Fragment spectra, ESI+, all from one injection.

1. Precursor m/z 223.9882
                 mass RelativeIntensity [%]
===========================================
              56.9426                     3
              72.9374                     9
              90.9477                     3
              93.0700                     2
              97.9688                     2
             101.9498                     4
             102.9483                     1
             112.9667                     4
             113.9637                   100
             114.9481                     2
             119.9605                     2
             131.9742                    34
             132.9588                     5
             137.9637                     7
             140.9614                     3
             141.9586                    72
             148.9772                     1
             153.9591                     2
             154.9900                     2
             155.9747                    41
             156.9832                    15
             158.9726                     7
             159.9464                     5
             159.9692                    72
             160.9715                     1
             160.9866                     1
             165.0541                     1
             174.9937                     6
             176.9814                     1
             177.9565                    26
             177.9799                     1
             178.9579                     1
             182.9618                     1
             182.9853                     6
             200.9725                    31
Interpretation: Reads as inorganic or metal-containing ion. Retention 6.0 min.

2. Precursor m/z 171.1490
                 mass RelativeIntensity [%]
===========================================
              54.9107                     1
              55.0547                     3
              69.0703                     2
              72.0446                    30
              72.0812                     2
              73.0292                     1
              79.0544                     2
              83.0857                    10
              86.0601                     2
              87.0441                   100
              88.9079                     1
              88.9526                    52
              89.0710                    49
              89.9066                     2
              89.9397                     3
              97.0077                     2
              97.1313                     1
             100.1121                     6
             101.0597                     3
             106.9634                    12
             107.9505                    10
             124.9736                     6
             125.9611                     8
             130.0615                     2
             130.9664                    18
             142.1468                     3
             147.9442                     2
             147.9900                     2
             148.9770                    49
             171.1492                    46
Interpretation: Assigned ions: 100.1121 C6H14N+, 89.0710 C3H9N2O+, 83.0857 C6H11+, 72.0446 C3H6NO+. Likely formula C9H18N2O ([M+H]+, ion C9H19N2O+). Some main peaks are unassigned, so the spectrum may be mixed. Retention 6.0 min.

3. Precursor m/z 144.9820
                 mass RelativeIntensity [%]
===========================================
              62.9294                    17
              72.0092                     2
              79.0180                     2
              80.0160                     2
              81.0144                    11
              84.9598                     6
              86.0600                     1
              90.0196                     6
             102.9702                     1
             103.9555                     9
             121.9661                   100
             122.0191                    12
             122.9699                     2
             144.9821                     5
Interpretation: Reads as inorganic or metal-containing ion. This scan alone may not settle the call. Retention 6.1 min.

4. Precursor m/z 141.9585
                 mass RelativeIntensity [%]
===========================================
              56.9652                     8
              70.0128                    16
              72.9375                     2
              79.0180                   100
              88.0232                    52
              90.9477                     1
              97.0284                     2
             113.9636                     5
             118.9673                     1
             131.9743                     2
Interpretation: Reads as inorganic or metal-containing ion. This scan alone may not settle the call. Retention 6.1 min.

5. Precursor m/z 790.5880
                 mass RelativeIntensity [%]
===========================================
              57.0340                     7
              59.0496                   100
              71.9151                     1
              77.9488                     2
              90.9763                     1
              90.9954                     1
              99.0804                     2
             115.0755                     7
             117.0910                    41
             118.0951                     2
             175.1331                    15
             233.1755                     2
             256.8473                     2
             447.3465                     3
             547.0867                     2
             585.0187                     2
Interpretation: Main product ions: 117.0910 C6H13O2+, 59.0496 C3H7O+. Likely CC(O)COC(C)COC(C)COC(C)COC(C)COC(C)COC(C)COC(C)COC(C)COC(C)COC(C)COC(C)COC(C)CO (C39H80O14, [M+NH4]+). Retention 6.1 min.
Candidates for C39H80O14 [M+NH4]+, with the chance of each: CC(O)COC(C)COC(C)COC(C)COC(C)COC(C)COC(C)COC(C)COC(C)COC(C)COC(C)COC(C)COC(C)CO 77%; other 23%

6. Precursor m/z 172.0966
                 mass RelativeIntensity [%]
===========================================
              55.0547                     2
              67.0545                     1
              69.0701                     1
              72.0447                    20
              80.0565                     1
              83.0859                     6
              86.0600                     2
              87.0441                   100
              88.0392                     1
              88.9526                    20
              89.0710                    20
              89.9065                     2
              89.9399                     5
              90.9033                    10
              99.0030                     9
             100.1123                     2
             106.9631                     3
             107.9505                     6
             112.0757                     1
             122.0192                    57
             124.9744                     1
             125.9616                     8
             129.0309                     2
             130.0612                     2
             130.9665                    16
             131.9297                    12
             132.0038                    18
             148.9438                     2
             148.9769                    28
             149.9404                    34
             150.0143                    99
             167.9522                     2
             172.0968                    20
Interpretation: Peaks explained: 87.0441 C4H7O2+, 72.0447 C3H6NO+. Best ion formula, uncertain: C8H14NO3+. Some main peaks are unassigned, so the spectrum may be mixed. Retention 6.1 min.

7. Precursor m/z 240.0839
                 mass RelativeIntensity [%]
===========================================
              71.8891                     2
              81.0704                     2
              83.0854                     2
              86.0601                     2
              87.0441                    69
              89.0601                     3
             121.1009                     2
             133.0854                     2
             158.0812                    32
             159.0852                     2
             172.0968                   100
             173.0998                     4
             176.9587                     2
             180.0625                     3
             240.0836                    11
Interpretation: Likely formula C9H15NO5 ([M+Na]+, ion C9H15NNaO5+). Another ion of the same compound would help confirm this. Retention 6.2 min.

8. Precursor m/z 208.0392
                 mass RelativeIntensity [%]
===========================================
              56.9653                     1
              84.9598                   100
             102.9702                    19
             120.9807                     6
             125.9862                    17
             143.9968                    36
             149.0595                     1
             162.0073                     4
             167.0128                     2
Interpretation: Probably not a sample metabolite as such: calcium adduct ion, CaC7H10N3O2+. Retention 6.2 min.

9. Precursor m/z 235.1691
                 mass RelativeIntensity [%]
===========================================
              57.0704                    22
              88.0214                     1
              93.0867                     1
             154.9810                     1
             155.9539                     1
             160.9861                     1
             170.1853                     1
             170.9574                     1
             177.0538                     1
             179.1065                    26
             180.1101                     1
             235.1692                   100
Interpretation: Neutral losses: C4H8 to 179.1065. Fragment formulas: 179.1065 C11H15O2+, 57.0704 C4H9+. [M+H]+ of C15H22O2; best candidate, uncertain: 3,5-Ditert-butyl-4-hydroxybenzaldehyde, CC(C)(C)c1cc(C=O)cc(C(C)(C)C)c1O. Retention 6.2 min.
Candidates for C15H22O2 [M+H]+, with the chance of each: 3,5-Ditert-butyl-4-hydroxybenzaldehyde, CC(C)(C)c1cc(C=O)cc(C(C)(C)C)c1O 69%; 3,5-Di-tert-butylsalicylaldehyde, CC(C)(C)c1cc(C=O)c(O)c(C(C)(C)C)c1 19%; 3,5-Di-tert-butylbenzoic acid, CC(C)(C)c1cc(C(=O)O)cc(C(C)(C)C)c1 3%; other 9%

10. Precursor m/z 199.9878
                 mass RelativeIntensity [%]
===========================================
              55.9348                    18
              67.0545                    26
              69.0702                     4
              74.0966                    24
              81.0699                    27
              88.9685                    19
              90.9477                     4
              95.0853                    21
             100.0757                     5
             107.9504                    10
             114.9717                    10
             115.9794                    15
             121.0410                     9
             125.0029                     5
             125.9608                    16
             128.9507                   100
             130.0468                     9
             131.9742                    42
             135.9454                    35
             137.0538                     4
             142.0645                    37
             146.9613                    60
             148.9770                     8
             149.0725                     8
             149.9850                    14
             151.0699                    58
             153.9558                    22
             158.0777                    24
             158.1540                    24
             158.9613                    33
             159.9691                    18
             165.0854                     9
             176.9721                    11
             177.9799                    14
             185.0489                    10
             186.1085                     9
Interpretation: Reads as inorganic or metal-containing ion. Retention 6.3 min.

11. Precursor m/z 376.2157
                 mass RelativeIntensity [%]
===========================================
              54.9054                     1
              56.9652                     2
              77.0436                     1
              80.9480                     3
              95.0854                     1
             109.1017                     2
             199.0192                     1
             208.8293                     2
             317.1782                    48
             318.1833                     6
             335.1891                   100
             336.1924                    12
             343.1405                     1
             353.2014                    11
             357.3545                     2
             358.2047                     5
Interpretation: Formula candidates: C18H34NO5S+ 0.33. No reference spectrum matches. Retention 6.3 min.

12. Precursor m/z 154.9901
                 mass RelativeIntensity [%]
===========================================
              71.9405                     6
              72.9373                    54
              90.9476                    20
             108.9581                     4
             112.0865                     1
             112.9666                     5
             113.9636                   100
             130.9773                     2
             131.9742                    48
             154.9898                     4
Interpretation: Reads as inorganic or metal-containing ion. Retention 6.3 min.

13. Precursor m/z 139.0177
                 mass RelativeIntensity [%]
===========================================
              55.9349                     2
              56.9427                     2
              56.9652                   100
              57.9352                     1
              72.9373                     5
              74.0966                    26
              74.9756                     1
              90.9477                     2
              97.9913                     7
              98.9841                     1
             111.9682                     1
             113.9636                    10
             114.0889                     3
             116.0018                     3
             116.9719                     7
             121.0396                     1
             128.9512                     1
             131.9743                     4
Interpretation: Reads as inorganic or metal-containing ion. Retention 6.4 min.

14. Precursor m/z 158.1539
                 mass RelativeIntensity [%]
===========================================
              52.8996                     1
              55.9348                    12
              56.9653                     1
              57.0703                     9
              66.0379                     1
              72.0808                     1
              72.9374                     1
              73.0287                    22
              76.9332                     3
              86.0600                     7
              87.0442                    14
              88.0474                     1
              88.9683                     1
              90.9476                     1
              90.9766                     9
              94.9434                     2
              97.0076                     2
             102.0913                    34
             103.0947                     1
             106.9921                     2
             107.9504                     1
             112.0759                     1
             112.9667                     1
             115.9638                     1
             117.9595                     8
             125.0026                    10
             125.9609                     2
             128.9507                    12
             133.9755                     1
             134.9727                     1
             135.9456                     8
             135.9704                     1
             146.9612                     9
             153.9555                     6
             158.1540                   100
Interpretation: Neutral losses: C4H8 to 102.0913. Fragments: 102.0913 C5H12NO+, 86.0600 C4H8NO+, 57.0703 C4H9+. Likely formula C9H19NO ([M+H]+, ion C9H20NO+). Retention 6.4 min.

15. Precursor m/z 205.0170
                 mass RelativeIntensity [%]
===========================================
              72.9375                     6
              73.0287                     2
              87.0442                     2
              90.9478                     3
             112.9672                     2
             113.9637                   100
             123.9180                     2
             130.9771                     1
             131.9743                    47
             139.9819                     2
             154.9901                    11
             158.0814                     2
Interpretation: Reads as inorganic or metal-containing ion. Retention 6.4 min.

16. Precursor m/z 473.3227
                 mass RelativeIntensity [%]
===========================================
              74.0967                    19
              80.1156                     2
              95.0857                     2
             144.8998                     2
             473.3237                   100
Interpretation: Ion formula C27H46NaO5+; adduct and structure open. Another ion of the same compound would help confirm this. Retention 6.5 min.

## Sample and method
Sample origin: Mus musculus
Mass spectrometer: Q Exactive
Preparation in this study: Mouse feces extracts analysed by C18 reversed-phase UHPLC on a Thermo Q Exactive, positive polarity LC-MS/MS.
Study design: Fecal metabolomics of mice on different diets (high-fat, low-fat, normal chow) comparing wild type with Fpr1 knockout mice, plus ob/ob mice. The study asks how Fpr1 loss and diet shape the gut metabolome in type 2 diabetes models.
Material: feces
Medium: high-fat diet
Genotype: Fpr1 knockout
Dataset: SEED - Fpr1
MassIVE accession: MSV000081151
